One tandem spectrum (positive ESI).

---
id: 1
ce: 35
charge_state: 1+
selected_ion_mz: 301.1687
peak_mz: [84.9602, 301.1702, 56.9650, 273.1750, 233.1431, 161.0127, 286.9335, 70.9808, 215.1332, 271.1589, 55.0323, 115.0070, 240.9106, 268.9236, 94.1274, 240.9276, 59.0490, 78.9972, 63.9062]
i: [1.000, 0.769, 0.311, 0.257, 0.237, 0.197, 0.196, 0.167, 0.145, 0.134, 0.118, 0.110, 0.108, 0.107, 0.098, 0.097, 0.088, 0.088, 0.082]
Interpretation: Neutral losses: CO to 273.1750, CH2O to 271.1589. Small ions: 59.0490 C3H7O+. tR 12.2 min.

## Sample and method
Organism or sample type: Vibrio cholerae
Mass spectrometer: Thermo Fusion Orbitrap
Genotype: wild type
Strain: N16961 background
Material: bacterial cells
Method: rp pos
Run details: sample source: Bacterial origin
Title: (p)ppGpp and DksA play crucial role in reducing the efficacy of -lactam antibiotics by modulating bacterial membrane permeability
